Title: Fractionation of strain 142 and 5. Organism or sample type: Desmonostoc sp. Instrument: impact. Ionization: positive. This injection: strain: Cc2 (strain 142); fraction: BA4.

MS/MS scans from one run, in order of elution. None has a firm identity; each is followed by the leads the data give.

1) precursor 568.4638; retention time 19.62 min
102.092 9
123.118 115 C9H15+
241.146 8
311.297 56 C20H39O2+
312.302 11
328.326 41 C20H42NO2+
329.328 9
368.358 822 C23H46NO2+
369.361 180
370.366 25
394.377 19
395.380 9
450.438 12
568.465 999 precursor
-> Likely formula C33H61NO6 ([M+H]+, ion C33H62NO6+). (p = 0.88).
Chance of each structure for C33H61NO6 [M+H]+: CCCCCCCCCCCCCCCCCC(=O)OCCN1C(C)(C)CC(OC(=O)CCC(=O)O)CC1(C)C (in silico) 0.22; other 0.78

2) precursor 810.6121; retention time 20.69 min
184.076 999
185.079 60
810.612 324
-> Tentative composition C46H85NO8P+. (p = 0.51)

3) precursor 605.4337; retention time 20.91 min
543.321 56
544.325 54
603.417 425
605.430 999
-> Tentative composition C30H62NaO10+. This ion alone may not settle the call.

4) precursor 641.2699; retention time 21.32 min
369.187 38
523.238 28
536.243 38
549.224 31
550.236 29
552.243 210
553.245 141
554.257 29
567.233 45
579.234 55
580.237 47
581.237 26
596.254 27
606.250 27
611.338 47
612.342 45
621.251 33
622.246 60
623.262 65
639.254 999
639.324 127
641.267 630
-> Tentative composition C35H37N4O8+. A better scan would help confirm this.

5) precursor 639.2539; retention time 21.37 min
491.252 8
507.211 15 C30H27N4O4+
535.243 10
549.222 28
550.226 12
552.246 175 C34H34NO6+ (CHN3O2 lost)
553.247 59
561.233 7 C31H33N2O8+ (C4H2N2 lost)
567.231 16 C32H31N4O6+ (C3H4O2 lost)
568.232 8
577.257 10
579.232 62 C33H31N4O6+ (C2H4O2 lost)
580.237 30
595.262 23 C34H35N4O6+ (CO2 lost)
596.263 10
611.256 7
611.330 12
612.333 8
621.243 46 C35H33N4O7+ (H2O lost)
622.245 23
637.274 74
639.254 999 precursor
-> Tentative composition C35H35N4O8+. This spectrum alone may not be enough to confirm it. (p = 0.62)

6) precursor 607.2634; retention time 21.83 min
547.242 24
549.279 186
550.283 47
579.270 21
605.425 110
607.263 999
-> Mass differences fit CO to 579.270, C2H4O2 to 547.242.

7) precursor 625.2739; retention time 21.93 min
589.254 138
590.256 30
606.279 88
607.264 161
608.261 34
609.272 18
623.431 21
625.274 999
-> Mass differences fit H2O to 607.264, 2 H2O to 589.254. Candidate ion formulas, none certain: C32H38FN4O8+ (81% of fragment height). The first would be C32H37FN4O8 as [M+H]+. Under C32H38FN4O8+: fragments: 607.264 C32H36FN4O7+, 589.254 C32H34FN4O6+.

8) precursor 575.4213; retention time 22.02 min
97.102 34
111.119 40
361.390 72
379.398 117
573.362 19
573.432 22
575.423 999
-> Low-mass fragments fit 111.119 C8H15+, 97.102 C7H13+.

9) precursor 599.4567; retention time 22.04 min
117.093 64 C6H13O2+
157.124 43 C9H17O2+
599.459 999 precursor
-> [M+Na]+ of C32H64O8; a weak lead is CC(O)CCCCCCCCCCCCCCCCCCCCCC(O)CCOC1OC(CO)C(O)C(O)C1O or something close to it. This ion alone may not settle the call. (p = 0.52)

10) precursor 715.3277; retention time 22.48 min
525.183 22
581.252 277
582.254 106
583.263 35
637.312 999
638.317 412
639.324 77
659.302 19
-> Not annotated.

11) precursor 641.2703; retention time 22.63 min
537.255 71
538.263 18
539.260 14
553.254 17
554.262 103 C34H36NO6+ (CHN3O2 lost)
555.262 45 C32H35N4O5+ (C3H2O3 lost)
581.253 64
582.258 57
583.253 27 C34H35N2O7+ (CH2N2O lost)
597.275 48 C34H37N4O6+ (CO2 lost)
598.284 16
623.259 225 C35H35N4O7+ (H2O lost)
624.260 89
625.270 20
639.282 21
639.313 25
639.450 14
641.270 999 precursor
-> Tentative composition C35H37N4O8+. This spectrum alone may not be enough to confirm it. (p = 0.56)

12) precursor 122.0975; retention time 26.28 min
106.066 104 C7H8N+ (CH4 lost)
107.074 115
108.075 29
120.082 33
122.098 999 precursor
-> [M+H]+ of C8H11N; a weak lead is N,N-Dimethylaniline, CN(C)c1ccccc1 or something close to it. Likely class: Pyridines and derivatives. (p = 0.59).
Chance of each structure for C8H11N [M+H]+: N,N-Dimethylaniline, CN(C)c1ccccc1 0.38; 2,4,6-Trimethylpyridine, Cc1cc(C)nc(C)c1 0.05; other 0.57

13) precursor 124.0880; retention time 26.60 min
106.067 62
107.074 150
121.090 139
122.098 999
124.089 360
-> Tentative composition C6H10N3+. This spectrum alone may not be enough to confirm it.

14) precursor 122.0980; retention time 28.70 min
94.066 6 C6H8N+ (C2H4 lost)
106.067 91 C7H8N+ (CH4 lost)
107.074 97
108.076 6
120.083 28
122.098 999 precursor
-> [M+H]+ of C8H11N; a weak lead is N,N-Dimethylaniline, CN(C)c1ccccc1 or something close to it. (p = 0.59).
Chance of each structure for C8H11N [M+H]+: N,N-Dimethylaniline, CN(C)c1ccccc1 0.29; 2,4,6-Trimethylpyridine, Cc1cc(C)nc(C)c1 0.05; other 0.66

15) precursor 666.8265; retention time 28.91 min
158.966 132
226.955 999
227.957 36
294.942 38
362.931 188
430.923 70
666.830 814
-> Reads as inorganic or metal-containing ion. (p = 0.80)
